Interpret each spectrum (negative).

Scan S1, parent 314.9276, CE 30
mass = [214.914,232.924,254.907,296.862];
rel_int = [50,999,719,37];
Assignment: Likely inorganic or metal-containing ion. (p = 0.80). Elutes at 6.0 min.

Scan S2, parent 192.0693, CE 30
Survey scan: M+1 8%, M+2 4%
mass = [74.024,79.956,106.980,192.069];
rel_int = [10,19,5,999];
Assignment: Likely formula C7H15NO3S ([M-H]-, ion C7H14NO3S-). (p = 0.81). Elutes at 6.1 min.
Fragment ions: m/z 192.069 C7H14NO3S- precursor; m/z 106.980 C2H3O3S-; m/z 74.024 C2H4NO2-

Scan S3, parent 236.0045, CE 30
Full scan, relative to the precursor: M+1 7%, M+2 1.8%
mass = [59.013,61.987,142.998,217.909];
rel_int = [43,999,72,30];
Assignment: Tentative formulas, best first: C6H6NO9- (score 0.76, explains 83%); C7H10NO4S2- (score 0.23, explains 83%). Assuming C6H6NO9-: peaks explained: 142.998 C5H3O5-, 59.013 C2H3O2-. Elutes at 6.1 min.

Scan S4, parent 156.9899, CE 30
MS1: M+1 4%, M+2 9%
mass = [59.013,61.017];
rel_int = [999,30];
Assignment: Losses from the precursor: H3PO4 to 59.013. Elutes at 6.0 min.

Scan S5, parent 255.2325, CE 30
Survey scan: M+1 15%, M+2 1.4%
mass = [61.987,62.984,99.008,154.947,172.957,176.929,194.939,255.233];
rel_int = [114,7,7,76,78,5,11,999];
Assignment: Ion formula C16H31O2-; adduct and structure open. A better scan would help confirm this. Elutes at 6.1 min.

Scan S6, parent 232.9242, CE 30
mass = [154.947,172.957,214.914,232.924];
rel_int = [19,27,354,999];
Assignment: Likely inorganic or metal-containing ion. (p = 0.80). Elutes at 6.0 min.

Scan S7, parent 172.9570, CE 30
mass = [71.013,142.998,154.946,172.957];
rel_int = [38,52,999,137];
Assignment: Likely inorganic or metal-containing ion. (p = 0.80). Elutes at 6.1 min.

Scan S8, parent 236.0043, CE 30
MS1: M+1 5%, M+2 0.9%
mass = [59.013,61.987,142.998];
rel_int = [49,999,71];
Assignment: Tentative formulas, best first: C6H6NO9- (score 0.80, explains 83%); C7H10NO4S2- (score 0.19, explains 83%). Assuming C6H6NO9-: fragments: 142.998 C5H3O5-, 59.013 C2H3O2-. Elutes at 6.1 min.

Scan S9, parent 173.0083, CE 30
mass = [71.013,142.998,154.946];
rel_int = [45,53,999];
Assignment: Best ion formula, uncertain: C6H5O6-. The call may need more than this one scan. Some main peaks are unassigned, so the spectrum may be mixed. The spectrum may be mixed. Elutes at 6.1 min.

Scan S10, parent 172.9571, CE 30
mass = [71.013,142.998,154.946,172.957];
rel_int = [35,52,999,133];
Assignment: Likely inorganic or metal-containing ion. (p = 0.80). Elutes at 6.0 min.

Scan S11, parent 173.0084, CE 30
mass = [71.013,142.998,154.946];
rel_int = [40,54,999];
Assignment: Best ion formula, uncertain: C6H5O6-. The call may need more than this one scan. Some main peaks are unassigned, so the spectrum may be mixed. The spectrum may be mixed. Elutes at 6.0 min.

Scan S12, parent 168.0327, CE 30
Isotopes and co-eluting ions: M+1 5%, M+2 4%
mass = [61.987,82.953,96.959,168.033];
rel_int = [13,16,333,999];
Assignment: Likely inorganic or metal-containing ion. (p = 0.80). Elutes at 6.1 min.

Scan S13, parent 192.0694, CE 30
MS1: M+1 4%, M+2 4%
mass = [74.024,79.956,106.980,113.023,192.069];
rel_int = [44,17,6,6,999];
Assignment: Likely formula C7H15NO3S ([M-H]-, ion C7H14NO3S-). (p = 0.81). Elutes at 6.0 min.
Fragment ions: m/z 192.069 C7H14NO3S- precursor; m/z 113.023 C5H5O3-; m/z 106.980 C2H3O3S-; m/z 74.024 C2H4NO2-

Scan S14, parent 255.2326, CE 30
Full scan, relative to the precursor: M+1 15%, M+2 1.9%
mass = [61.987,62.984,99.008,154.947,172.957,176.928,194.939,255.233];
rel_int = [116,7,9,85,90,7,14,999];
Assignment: Ion formula C16H31O2-; adduct and structure open. A better scan would help confirm this. Elutes at 6.1 min.

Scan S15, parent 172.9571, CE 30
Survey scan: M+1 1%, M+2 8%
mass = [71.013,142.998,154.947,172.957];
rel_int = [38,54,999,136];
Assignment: Likely inorganic or metal-containing ion. (p = 0.80). Elutes at 6.0 min.

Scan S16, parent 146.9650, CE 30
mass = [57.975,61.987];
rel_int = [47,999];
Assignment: Likely inorganic or metal-containing ion. (p = 0.65). Elutes at 6.0 min.

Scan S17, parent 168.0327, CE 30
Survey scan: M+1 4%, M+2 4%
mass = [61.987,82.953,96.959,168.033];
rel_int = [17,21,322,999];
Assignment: Likely inorganic or metal-containing ion. (p = 0.80). Elutes at 6.0 min.

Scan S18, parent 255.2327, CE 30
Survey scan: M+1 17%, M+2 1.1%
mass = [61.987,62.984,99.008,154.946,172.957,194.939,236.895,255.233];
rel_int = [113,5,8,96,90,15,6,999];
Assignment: Ion formula C16H31O2-; adduct and structure open. A better scan would help confirm this. Elutes at 6.0 min.

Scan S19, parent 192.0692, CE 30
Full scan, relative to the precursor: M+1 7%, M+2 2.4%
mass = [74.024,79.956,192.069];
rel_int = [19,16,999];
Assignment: Likely formula C7H15NO3S ([M-H]-, ion C7H14NO3S-). (p = 0.81). Elutes at 6.0 min.
Fragment ions: m/z 192.069 C7H14NO3S- precursor; m/z 74.024 C2H4NO2-

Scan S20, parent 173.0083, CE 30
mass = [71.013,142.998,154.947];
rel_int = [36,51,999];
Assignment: Best ion formula, uncertain: C6H5O6-. The call may need more than this one scan. Some main peaks are unassigned, so the spectrum may be mixed. The spectrum may be mixed. Elutes at 6.1 min.

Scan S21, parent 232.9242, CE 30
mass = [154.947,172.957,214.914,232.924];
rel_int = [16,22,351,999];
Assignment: Likely inorganic or metal-containing ion. (p = 0.80). Elutes at 6.1 min.

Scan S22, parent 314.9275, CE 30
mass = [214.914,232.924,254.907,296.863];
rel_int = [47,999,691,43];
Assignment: Likely inorganic or metal-containing ion. (p = 0.80). Elutes at 6.1 min.

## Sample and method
Organism: Mus musculus
MS platform: Thermo Q Exactive HF-X Orbitrap
This injection: method: HILIC negative mode; material: Liver; treatment: fed (control); genotype: wild type; extract: acetonitrile/methanol/water 4/4/2
Dataset: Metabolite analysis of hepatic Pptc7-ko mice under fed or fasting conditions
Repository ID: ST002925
